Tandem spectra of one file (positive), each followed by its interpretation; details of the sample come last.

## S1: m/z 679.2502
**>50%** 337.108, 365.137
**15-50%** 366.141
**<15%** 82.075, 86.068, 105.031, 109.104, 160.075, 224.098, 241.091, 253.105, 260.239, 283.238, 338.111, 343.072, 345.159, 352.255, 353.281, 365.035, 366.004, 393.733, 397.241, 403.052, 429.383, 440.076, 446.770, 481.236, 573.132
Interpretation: Fragments with one fitting formula: 160.075 C10H10NO+. Formula: undetermined. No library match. Observed at 456 s.

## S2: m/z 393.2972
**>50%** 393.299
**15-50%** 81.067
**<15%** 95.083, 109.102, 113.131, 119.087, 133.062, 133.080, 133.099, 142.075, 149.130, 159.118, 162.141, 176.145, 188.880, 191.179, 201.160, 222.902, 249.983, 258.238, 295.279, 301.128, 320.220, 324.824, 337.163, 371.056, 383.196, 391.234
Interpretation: Composition C22H42NaO4+; not identified further. Another ion of the same compound would help confirm this. Observed at 451 s.

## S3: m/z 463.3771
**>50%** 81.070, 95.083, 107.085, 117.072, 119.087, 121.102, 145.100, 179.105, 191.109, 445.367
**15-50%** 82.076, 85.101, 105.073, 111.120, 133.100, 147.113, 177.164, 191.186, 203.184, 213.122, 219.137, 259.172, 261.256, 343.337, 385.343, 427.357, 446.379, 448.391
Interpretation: Composition C29H51O4+; not identified further. A better scan would help confirm this. Observed at 449 s.

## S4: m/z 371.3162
**>50%** 265.253 [C18H33O+]
**15-50%** 83.085 [C6H11+], 89.059, 95.086 [C7H11+], 97.101 [C7H13+], 109.102, 135.119, 163.147 [C12H19+], 247.246, 266.264
**<15%** 81.067, 85.100, 111.082, 121.098, 123.117 [C9H15+], 125.095 [C8H13O+], 139.112 [C9H15O+], 149.134, 153.128 [C10H17O+], 157.123, 181.160, 185.148, 191.181, 223.200, 283.269, 331.303, 335.297, 369.349
Interpretation: Ion formula probably C22H43O4+. A better scan would help confirm this. Observed at 448 s.

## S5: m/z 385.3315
**>50%** 247.243, 265.252 [C18H33O+]
**15-50%** 83.084, 103.076 [C5H11O2+], 121.101 [C9H13+], 266.257, 349.313
**<15%** 81.067, 85.064 [C5H9O+], 85.100 [C6H13+], 94.072, 97.100 [C7H13+], 109.100, 111.080 [C7H11O+], 111.117 [C8H15+], 115.078, 123.118, 125.094, 137.133 [C10H17+], 139.110, 149.133 [C11H17+], 151.144, 181.160, 195.174 [C13H23O+], 199.160, 209.193, 283.261, 383.361
Interpretation: Tentatively the lipid MG 20:1 (C23H44O4, [M+H]+). A better scan would help confirm this. Observed at 465 s.

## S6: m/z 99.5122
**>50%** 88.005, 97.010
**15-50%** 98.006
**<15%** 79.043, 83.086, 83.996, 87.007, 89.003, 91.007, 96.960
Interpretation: Formula: undetermined. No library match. Observed at 455 s.

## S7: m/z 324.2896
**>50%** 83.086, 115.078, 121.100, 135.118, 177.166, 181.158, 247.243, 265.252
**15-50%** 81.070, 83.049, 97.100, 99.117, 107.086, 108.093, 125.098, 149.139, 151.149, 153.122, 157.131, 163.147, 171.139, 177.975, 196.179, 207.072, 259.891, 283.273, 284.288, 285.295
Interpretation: Ion formula probably C20H38NO2+. Observed at 444 s.

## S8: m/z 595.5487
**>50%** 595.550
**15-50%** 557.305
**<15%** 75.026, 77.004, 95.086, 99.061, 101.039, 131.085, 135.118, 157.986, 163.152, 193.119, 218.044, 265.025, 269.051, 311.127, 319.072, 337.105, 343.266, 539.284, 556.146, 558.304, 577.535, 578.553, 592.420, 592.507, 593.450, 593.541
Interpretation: Fragments with one fitting formula: 131.085 C10H11+, 101.039 C8H5+, 95.086 C7H11+. Formula: undetermined. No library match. Observed at 445 s.

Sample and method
Organism: Homo sapiens
Instrument: maXis
Run details: treatment: antibiotic use within <1 month; clinical group: born by C-section; extract: 90% EtOH; material: stool
Data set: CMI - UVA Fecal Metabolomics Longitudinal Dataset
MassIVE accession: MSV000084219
